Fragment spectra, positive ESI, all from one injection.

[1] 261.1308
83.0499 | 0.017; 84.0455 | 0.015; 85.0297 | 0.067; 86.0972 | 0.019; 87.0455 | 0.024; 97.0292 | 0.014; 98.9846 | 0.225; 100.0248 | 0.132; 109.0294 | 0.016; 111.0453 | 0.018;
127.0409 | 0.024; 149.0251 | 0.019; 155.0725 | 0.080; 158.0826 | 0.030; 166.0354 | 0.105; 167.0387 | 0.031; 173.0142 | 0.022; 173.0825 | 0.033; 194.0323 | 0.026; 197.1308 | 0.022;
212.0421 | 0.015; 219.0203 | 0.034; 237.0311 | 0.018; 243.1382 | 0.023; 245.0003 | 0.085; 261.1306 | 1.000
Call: Composition C10H22NaO6+; not identified further. Another ion of the same compound would help confirm this. It comes off at 0.7 min.

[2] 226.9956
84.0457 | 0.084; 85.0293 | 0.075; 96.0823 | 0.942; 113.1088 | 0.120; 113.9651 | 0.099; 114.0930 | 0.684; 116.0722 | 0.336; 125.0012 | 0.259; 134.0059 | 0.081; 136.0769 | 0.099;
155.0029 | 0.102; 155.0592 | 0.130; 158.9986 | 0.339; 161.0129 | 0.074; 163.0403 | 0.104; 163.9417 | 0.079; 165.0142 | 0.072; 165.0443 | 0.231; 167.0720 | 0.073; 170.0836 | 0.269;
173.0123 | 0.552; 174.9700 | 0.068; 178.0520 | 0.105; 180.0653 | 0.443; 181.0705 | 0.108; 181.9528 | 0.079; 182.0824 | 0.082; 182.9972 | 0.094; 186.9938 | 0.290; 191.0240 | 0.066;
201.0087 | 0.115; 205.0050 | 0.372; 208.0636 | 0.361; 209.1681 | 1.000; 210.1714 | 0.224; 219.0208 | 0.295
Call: Best ion formula, uncertain: C7H8KO6+. Another ion of the same compound would help confirm this. It comes off at 0.7 min.

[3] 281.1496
85.0297 | 0.012; 89.0612 | 0.033; 107.0508 | 0.024; 130.9829 | 0.011; 133.0654 | 0.010; 133.0870 | 0.012; 134.0601 | 0.105 C8H8NO+; 138.9941 | 0.010; 139.0043 | 0.047; 144.9992 | 0.027;
148.0777 | 0.009; 157.0155 | 0.043; 161.0621 | 0.034; 163.0412 | 0.036; 168.9806 | 0.010; 176.0730 | 0.030; 182.9598 | 0.010; 186.9926 | 0.022; 205.9770 | 0.038; 215.9869 | 0.008;
219.0789 | 0.009; 220.0972 | 0.085 C12H14NO3+ (loss of C2H7NO); 230.9839 | 0.014; 235.1220 | 0.015; 235.1440 | 0.269 C13H19N2O2+ (loss of CH2O2); 236.1475 | 0.052; 248.9951 | 0.013; 281.1494 | 1.000 C14H21N2O4+ (precursor)
Call: Best ion formula, uncertain: C14H21N2O4+. This scan alone may not settle the call. (p = 0.79). It comes off at 0.7 min.

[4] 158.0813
90.9482 | 0.032; 97.0080 | 0.052; 106.9923 | 0.041; 111.0080 | 0.292; 112.0113 | 0.073; 112.0760 | 1.000 C6H10NO+ (loss of CH2O2); 113.0793 | 0.090; 113.9639 | 0.078; 116.0708 | 0.385 C5H10NO2+ (loss of C2H2O); 125.0026 | 0.108;
128.9509 | 0.104; 129.0182 | 0.058; 131.9742 | 0.043; 135.9455 | 0.056; 139.0026 | 0.188; 140.0059 | 0.068; 140.0705 | 0.063 C7H10NO2+ (loss of H2O); 146.9613 | 0.086; 153.9559 | 0.049; 158.0811 | 0.145 C7H12NO3+ (precursor)
Call: [M+H]+ of C7H11NO3; a weak lead is N-acetylproline, CC(=O)N1CCCC1C(=O)O or something close to it. (p = 0.52). It comes off at 0.7 min.
Candidates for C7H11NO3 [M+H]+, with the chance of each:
N-acetylproline, CC(=O)N1CCCC1C(=O)O, p=49%
other, p=51%

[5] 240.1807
89.0602 | 0.483 C4H9O2+; 107.0718 | 0.058; 133.0860 | 0.299; 137.0472 | 0.100; 151.0965 | 0.058 C6H15O4+ (loss of C4H11NO); 153.0562 | 0.038; 166.0159 | 0.031; 170.9742 | 0.086; 177.1125 | 0.051 C8H17O4+ (loss of C2H9NO); 179.0596 | 0.043;
181.0390 | 0.095; 181.0515 | 0.072; 184.9560 | 0.036; 188.9873 | 0.036; 195.1227 | 1.000 C8H19O5+ (loss of C2H7N); 196.0604 | 0.248; 196.1263 | 0.114; 216.9828 | 0.041; 224.0552 | 0.294
Call: Best ion formula, uncertain: C10H26NO5+. (p = 0.55). It comes off at 0.6 min.

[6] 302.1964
85.0661 | 0.028; 102.0928 | 0.157; 123.1185 | 0.070; 139.0044 | 0.062; 145.0515 | 0.146; 157.0146 | 0.041; 162.0761 | 0.198 C6H12NO4+; 202.1073 | 0.749 C9H16NO4+; 203.1135 | 0.070; 207.9718 | 0.059;
302.1962 | 1.000 C15H28NO5+ (precursor)
Call: C15H28NO5+; most likely C15H27NO5 as [M+H]+. No structure assigned. This scan alone may not settle the call. (p = 0.78). It comes off at 0.6 min.
Candidates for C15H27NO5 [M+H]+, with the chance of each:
CC1(C)CC(O)CC(C)(C)N1CCOC(=O)CCC(=O)O, p=42%
other, p=58%

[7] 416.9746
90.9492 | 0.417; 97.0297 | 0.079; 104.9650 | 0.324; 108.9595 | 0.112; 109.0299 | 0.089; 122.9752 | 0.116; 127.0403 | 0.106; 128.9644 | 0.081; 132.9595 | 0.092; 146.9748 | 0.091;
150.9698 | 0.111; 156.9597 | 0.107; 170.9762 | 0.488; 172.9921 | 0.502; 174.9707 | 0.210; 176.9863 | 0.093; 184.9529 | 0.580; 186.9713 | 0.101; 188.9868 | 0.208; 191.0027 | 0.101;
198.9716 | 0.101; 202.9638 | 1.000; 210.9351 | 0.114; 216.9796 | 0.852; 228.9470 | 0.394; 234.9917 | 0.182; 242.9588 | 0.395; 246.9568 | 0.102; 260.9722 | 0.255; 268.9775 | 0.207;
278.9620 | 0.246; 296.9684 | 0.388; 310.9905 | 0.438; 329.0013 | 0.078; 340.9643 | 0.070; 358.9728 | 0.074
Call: Likely inorganic or metal-containing ion. (p = 0.80). It comes off at 0.6 min.

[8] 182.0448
113.9640 | 0.294; 131.9743 | 0.159; 136.0393 | 0.754 C7H6NO2+ (loss of CH2O2); 137.0429 | 0.068; 141.9586 | 0.054; 159.9691 | 0.072; 163.0389 | 0.031; 164.0341 | 1.000 C8H6NO3+ (loss of H2O); 165.0377 | 0.107; 182.0445 | 0.048 C8H8NO4+ (precursor)
Call: [M+H]+ of C8H7NO4, probably DIBOA, O=C1C(O)Oc2ccccc2N1O. (p = 0.76). It comes off at 0.7 min.
Candidates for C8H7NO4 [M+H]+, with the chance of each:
DIBOA, O=C1C(O)Oc2ccccc2N1O, p=76%
O=C1Nc2ccc(O)cc2OC1O, p=4%
other, p=20%

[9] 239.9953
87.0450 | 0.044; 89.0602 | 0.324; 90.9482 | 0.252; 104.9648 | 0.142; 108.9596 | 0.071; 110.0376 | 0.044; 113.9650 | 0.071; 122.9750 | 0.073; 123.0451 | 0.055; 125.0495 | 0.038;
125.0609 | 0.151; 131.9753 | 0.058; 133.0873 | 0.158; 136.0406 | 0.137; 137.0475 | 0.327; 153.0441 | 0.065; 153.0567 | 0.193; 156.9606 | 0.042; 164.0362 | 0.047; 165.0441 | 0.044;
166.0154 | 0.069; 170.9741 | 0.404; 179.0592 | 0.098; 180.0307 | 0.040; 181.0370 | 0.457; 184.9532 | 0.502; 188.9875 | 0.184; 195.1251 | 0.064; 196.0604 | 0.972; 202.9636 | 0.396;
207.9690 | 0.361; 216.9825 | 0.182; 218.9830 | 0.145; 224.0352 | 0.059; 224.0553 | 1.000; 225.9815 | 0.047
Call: Likely inorganic or metal-containing ion. This scan alone may not settle the call. (p = 0.78). It comes off at 0.8 min.

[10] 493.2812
98.0970 | 0.100 C6H12N+; 100.0772 | 0.057; 112.1136 | 0.050; 113.0727 | 0.013; 119.0508 | 0.078; 120.0576 | 0.073 C8H8O+•; 129.1403 | 0.048; 155.1178 | 0.157 C8H15N2O+; 169.1348 | 0.012 C9H17N2O+; 171.1509 | 0.015;
172.1465 | 0.012; 180.8576 | 0.013; 212.1788 | 0.014; 214.1933 | 0.036; 215.1969 | 0.010; 229.2023 | 0.084 C11H25N4O+; 251.0698 | 0.104; 252.0753 | 0.016; 253.0885 | 0.011; 265.0855 | 0.278;
266.0888 | 0.068; 269.0837 | 0.014 C17H9N4+; 285.9732 | 0.010; 322.1478 | 0.037; 348.1648 | 0.016; 366.1733 | 0.010; 413.9936 | 0.011; 419.2020 | 0.016; 450.2488 | 0.046; 451.2501 | 0.015;
458.6604 | 0.012; 464.2551 | 0.095 C27H34N3O4+ (loss of CH3N); 465.2629 | 0.017; 466.3540 | 0.011; 476.2640 | 0.048; 493.2805 | 1.000 C28H37N4O4+ (precursor)
Call: [M+H]+ of C28H36N4O4; a weak lead is O=C1C2c3cc(ccc3OC2c2ccc(O)cc2)C2CC(O)=NCCCN1CCCCNCCCN2 or something close to it. (p = 0.51). It comes off at 0.7 min.
Candidates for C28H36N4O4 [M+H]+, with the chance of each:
O=C1C2c3cc(ccc3OC2c2ccc(O)cc2)C2CC(O)=NCCCN1CCCCNCCCN2, p=35%
O=C1CC2NCCCNCCCCN(CCCN1)C(=O)C=Cc1ccc(O)c(c1)Oc1ccc2cc1, p=12%
O=C1CC2NCCCNCCCCN(CCCN1)C(=O)C1c3c(cccc32)OC1c1ccc(O)cc1, p=11%
O=C1CC2NCCCCNCCCN(CCCN1)C(=O)C1c3cc2ccc3OC1c1ccc(O)cc1, p=6%
other, p=36%

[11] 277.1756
85.0298 | 0.065; 87.0446 | 0.540 C4H7O2+; 97.0300 | 0.054; 116.9675 | 0.042; 127.0405 | 0.046; 149.0256 | 0.061; 158.9965 | 0.174; 164.0341 | 0.132; 172.0968 | 1.000 C8H14NO3+; 173.1004 | 0.102;
177.0071 | 0.069; 186.9913 | 0.102; 191.0409 | 0.044; 194.0330 | 0.048; 200.0453 | 0.030; 205.0019 | 0.105; 212.0435 | 0.067; 230.9810 | 0.106; 233.0258 | 0.034; 238.0238 | 0.050;
248.9965 | 0.078; 256.0341 | 0.064
Call: Best ion formula, uncertain: C12H25N2O5+. This scan alone may not settle the call. (p = 0.88). It comes off at 0.6 min.

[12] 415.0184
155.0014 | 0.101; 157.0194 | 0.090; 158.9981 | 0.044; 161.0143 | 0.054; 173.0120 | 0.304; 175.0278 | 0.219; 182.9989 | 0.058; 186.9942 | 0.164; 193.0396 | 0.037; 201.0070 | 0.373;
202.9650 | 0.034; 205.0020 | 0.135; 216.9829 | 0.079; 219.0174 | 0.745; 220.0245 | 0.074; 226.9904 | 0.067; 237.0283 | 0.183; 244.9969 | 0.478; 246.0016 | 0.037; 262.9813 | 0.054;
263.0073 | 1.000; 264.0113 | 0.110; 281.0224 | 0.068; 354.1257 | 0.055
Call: Likely metal adduct ion. (p = 0.69). It comes off at 0.7 min.

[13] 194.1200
89.0602 | 0.547; 98.0140 | 0.027; 107.0496 | 0.041 C7H7O+ (loss of C4H9NO); 107.0718 | 0.038; 109.9601 | 0.017; 117.0125 | 0.024; 125.0013 | 0.096; 133.0860 | 0.147; 134.0066 | 0.049; 135.0441 | 0.504 C8H7O2+ (loss of C3H9N);
136.0477 | 0.048; 137.0475 | 0.034; 139.0047 | 0.025; 140.0724 | 0.017; 140.9878 | 0.018; 145.0303 | 0.032; 149.9634 | 0.023; 150.0550 | 0.125 C8H8NO2+ (loss of C3H8); 151.0964 | 0.031; 153.0548 | 0.033;
158.9987 | 0.045; 164.0360 | 0.017; 166.0521 | 0.079; 172.9524 | 0.074; 177.0546 | 0.067; 178.0525 | 0.164; 179.0248 | 0.018; 186.9914 | 0.048; 188.9275 | 0.063; 190.9631 | 0.031;
194.1176 | 1.000 C11H16NO2+ (precursor)
Call: C11H16NO2+; most likely C11H15NO2 as [M+H]+. No structure assigned. (p = 0.86). It comes off at 0.6 min.

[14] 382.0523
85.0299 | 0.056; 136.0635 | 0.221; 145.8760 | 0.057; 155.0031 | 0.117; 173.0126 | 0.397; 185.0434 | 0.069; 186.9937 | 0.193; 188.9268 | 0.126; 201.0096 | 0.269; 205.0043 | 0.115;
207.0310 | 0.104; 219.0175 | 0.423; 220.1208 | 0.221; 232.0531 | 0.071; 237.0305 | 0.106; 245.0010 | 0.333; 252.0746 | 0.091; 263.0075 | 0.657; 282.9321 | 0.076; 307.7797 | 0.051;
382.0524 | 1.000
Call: Formula: undetermined. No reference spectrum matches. It comes off at 0.7 min.

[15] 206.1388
76.0763 | 1.000 C3H10NO+; 77.0804 | 0.030; 85.0653 | 0.055 C5H9O+; 95.0497 | 0.076 C6H7O+; 102.0554 | 0.278 C4H8NO2+; 103.0758 | 0.068 C5H11O2+; 111.0093 | 0.030; 113.9639 | 0.084; 118.0665 | 0.035; 120.0825 | 0.042;
131.9745 | 0.061; 139.0025 | 0.192; 144.0823 | 0.040; 146.0602 | 0.181; 147.0637 | 0.062; 157.0132 | 0.284; 170.1175 | 0.212 C9H16NO2+ (loss of 2 H2O); 171.0287 | 0.079; 178.0527 | 0.030; 180.0658 | 0.053;
184.9556 | 0.047; 188.0707 | 0.196; 188.1281 | 0.436 C9H18NO3+ (loss of H2O); 189.0738 | 0.102; 189.1310 | 0.056; 202.9667 | 0.035; 206.1385 | 0.933 C9H20NO4+ (precursor)
Call: [M+H]+ of C9H19NO4; a weak lead is Dexpanthenol, CC(C)(CO)C(O)C(=O)NCCCO or something close to it. (p = 0.68). It comes off at 0.6 min.
Candidates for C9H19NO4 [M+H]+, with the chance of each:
Dexpanthenol, CC(C)(CO)C(O)C(=O)NCCCO, p=25%
other, p=75%

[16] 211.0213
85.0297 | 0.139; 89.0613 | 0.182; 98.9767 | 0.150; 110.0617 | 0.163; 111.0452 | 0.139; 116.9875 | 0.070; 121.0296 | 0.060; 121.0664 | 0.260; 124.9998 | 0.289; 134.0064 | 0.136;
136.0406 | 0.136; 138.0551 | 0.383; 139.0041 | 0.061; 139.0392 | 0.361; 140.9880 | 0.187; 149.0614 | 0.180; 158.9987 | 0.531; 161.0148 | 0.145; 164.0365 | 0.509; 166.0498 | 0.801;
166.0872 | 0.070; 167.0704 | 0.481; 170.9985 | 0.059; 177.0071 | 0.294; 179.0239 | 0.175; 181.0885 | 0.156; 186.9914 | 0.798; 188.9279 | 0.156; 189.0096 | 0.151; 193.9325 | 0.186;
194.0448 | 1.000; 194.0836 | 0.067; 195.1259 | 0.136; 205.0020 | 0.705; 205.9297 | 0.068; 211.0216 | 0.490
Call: Composition C7H8NaO6+; not identified further. Another ion of the same compound would help confirm this. Much of the strong signal is not assigned to this ion. It comes off at 0.6 min.

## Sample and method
Source: Zea mays
Acquired on: Q-Exactive
Method: Q-Exactive LC-MS/MS
Health: infected
Data set: 3D-Maize I
Keywords: Maize, Metabolomics, LC-MS/MS
